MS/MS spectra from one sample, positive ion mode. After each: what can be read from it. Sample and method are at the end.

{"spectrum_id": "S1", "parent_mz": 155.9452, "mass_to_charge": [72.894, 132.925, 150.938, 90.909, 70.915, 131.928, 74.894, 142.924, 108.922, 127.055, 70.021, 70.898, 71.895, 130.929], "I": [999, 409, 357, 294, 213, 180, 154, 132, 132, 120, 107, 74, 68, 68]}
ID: Likely inorganic or metal-containing ion. Confidence 0.80. Elutes at 9.5 min.

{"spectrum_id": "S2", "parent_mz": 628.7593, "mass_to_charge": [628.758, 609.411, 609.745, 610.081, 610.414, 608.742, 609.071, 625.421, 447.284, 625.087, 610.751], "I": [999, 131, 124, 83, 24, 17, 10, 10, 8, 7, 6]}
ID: Likely inorganic or metal-containing ion. This scan alone may not settle the call. Confidence 0.78. Elutes at 7.6 min.

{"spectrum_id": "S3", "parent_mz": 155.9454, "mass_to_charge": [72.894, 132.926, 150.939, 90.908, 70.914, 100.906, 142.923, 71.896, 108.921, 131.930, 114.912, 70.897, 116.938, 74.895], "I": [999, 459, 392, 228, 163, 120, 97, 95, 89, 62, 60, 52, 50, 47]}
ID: Likely inorganic or metal-containing ion. Confidence 0.80. Elutes at 9.5 min.

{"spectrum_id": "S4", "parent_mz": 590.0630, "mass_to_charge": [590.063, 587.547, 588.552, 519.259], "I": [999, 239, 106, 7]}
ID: Likely inorganic or metal-containing ion. Confidence 0.80. Elutes at 7.3 min.

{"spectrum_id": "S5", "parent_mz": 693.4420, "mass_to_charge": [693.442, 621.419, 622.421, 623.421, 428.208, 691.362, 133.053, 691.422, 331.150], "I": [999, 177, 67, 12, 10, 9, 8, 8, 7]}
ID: Likely CCCCCCCCCCOCCOCCOCCOCCOCCOCCOCCOCCOCCOCCOCCC(=O)O or a close isomer (C33H66O13, [M+Na]+). Confidence 0.71. Elutes at 4.6 min.

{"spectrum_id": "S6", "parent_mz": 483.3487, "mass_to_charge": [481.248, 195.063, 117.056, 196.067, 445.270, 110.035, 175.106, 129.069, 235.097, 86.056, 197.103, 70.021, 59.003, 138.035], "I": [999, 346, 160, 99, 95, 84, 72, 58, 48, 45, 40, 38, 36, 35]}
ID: Tentative composition C31H47O4+. This scan alone may not settle the call. Some main peaks are unassigned, so the spectrum may be mixed. Elutes at 4.0 min.

{"spectrum_id": "S7", "parent_mz": 519.3110, "mass_to_charge": [447.287, 519.310, 448.290, 517.296, 445.271, 341.152, 449.295, 323.139, 110.036, 446.273, 129.070, 331.196, 307.169, 311.145], "I": [999, 923, 236, 122, 104, 48, 39, 25, 23, 14, 14, 13, 13, 11], "annotation": ["C28H40NaO3+", "precursor", "", "", "C28H38NaO3+", "", "", "", "", "", "", "", "", ""]}
ID: Tentative composition C31H44NaO5+. This scan alone may not settle the call. Confidence 0.68. Elutes at 4.0 min.

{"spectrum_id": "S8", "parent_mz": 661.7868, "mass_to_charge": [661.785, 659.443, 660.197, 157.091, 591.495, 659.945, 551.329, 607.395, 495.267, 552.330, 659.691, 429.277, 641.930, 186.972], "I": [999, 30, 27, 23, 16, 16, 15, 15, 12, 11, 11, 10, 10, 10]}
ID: Likely inorganic or metal-containing ion. This scan alone may not settle the call. Confidence 0.78. Elutes at 8.9 min.

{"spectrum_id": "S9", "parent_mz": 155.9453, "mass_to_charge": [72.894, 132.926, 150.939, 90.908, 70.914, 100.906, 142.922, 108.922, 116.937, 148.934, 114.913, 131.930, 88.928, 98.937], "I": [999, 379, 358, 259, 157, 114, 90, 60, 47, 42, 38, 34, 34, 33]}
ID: Likely inorganic or metal-containing ion. Confidence 0.80. Elutes at 9.5 min.

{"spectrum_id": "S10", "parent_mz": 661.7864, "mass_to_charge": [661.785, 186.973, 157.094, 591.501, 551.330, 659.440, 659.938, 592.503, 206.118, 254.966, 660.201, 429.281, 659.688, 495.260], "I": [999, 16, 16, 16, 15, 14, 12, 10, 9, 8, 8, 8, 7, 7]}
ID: Likely inorganic or metal-containing ion. This scan alone may not settle the call. Confidence 0.78. Elutes at 9.0 min.

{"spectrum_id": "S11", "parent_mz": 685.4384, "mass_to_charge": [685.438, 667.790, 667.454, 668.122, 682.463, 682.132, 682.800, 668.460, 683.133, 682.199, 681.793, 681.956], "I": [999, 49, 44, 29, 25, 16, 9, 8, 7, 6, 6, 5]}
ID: Ion formula C42H63NaO4P+; adduct and structure open. This ion alone may not settle the call. Elutes at 8.2 min.

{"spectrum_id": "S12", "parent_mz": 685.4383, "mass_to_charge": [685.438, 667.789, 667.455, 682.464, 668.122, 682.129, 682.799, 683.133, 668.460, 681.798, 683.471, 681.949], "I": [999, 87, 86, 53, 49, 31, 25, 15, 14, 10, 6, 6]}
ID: Tentative composition C42H63NaO4P+. This ion alone may not settle the call. Elutes at 8.2 min.

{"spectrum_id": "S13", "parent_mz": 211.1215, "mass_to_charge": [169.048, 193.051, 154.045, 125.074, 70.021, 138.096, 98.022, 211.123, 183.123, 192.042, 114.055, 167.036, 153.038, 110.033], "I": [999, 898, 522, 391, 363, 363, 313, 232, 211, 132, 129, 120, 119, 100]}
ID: Formula: undetermined. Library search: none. Elutes at 4.1 min.

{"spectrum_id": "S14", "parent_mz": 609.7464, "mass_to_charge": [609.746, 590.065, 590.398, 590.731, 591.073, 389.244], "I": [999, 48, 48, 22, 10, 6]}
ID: Likely inorganic or metal-containing ion. This scan alone may not settle the call. Confidence 0.78. Elutes at 7.4 min.

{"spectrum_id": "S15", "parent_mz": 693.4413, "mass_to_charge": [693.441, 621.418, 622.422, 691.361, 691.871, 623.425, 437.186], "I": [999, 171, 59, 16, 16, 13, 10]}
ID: Likely CCCCCCCCCCOCCOCCOCCOCCOCCOCCOCCOCCOCCOCCOCCC(=O)O or a close isomer (C33H66O13, [M+Na]+). Confidence 0.71. Elutes at 4.6 min.

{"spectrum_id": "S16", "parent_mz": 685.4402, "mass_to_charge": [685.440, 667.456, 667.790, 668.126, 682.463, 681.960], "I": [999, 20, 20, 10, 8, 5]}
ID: Tentative composition C42H63NaO4P+. This ion alone may not settle the call. Elutes at 8.3 min.

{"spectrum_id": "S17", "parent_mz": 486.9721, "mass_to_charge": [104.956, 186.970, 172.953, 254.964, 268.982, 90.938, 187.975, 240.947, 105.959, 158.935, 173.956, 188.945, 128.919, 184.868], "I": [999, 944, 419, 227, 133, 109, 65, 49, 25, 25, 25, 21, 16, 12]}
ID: Likely inorganic or metal-containing ion. Confidence 0.80. Elutes at 9.4 min.

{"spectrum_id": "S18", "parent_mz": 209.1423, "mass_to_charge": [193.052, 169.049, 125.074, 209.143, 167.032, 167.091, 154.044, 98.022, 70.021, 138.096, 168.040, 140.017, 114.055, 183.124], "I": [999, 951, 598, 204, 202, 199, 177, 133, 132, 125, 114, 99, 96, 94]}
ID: Formula: undetermined. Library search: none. Elutes at 4.0 min.

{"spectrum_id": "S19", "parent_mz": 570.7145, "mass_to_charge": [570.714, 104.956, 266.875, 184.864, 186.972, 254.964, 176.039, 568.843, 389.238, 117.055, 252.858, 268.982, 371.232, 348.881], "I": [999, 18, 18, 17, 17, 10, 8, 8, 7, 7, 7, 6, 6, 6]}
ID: Likely inorganic or metal-containing ion. Confidence 0.80. Elutes at 7.3 min.

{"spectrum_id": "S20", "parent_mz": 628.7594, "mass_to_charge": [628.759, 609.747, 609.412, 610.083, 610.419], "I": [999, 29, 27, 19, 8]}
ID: Likely inorganic or metal-containing ion. This scan alone may not settle the call. Confidence 0.78. Elutes at 7.6 min.

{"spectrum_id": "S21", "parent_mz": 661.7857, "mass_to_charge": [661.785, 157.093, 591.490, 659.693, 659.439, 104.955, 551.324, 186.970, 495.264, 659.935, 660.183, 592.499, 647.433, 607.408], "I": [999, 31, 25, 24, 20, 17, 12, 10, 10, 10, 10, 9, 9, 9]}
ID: Likely inorganic or metal-containing ion. This scan alone may not settle the call. Confidence 0.78. Elutes at 9.0 min.

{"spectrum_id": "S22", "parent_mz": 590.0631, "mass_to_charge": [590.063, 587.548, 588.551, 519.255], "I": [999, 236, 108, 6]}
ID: Likely inorganic or metal-containing ion. Confidence 0.80. Elutes at 7.4 min.

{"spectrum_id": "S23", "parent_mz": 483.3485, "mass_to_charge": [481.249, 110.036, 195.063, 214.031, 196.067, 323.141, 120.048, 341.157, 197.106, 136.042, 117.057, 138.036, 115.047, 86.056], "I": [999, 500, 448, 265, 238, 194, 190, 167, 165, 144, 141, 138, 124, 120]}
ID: Tentative composition C31H47O4+. This scan alone may not settle the call. Some main peaks are unassigned, so the spectrum may be mixed. Elutes at 4.0 min.

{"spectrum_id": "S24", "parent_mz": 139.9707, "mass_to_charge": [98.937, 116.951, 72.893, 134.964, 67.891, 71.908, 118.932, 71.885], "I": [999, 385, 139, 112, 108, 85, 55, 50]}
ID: Likely inorganic or metal-containing ion. Confidence 0.80. Elutes at 9.6 min.

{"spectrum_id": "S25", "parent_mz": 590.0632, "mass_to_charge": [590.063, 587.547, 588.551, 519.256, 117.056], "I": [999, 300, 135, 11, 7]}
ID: Likely inorganic or metal-containing ion. Confidence 0.80. Elutes at 7.3 min.

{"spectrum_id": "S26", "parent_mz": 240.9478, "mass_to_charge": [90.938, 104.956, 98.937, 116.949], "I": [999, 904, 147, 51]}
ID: Likely inorganic or metal-containing ion. Confidence 0.80. Elutes at 9.4 min.

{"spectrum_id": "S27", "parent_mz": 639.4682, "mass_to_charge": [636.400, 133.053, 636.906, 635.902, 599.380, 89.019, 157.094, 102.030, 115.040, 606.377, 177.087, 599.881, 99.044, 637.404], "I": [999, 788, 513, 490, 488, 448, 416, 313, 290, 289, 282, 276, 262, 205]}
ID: By mass alone: 115.040 C5H7O3+, 99.044 C5H7O2+. Formula: undetermined. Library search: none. Elutes at 5.3 min.

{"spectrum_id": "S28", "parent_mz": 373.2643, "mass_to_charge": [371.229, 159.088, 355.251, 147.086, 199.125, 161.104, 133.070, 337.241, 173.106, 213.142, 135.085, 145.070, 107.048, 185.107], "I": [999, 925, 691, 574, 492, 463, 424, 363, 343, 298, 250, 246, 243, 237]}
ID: Losses from the precursor: H2O to 355.251. Formula: undetermined. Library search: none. Elutes at 4.0 min.

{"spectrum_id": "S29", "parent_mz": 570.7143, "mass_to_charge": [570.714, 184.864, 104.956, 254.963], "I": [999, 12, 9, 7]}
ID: Likely inorganic or metal-containing ion. This scan alone may not settle the call. Confidence 0.78. Elutes at 7.3 min.

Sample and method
Species: Paenibacillus
MS platform: impact HD
Study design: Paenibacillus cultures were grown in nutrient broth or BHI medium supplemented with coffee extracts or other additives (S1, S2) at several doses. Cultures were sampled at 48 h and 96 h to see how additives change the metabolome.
Material: bacterial culture extract
Time: 96 h
Medium: BHI
Treatment: no additive
Dataset: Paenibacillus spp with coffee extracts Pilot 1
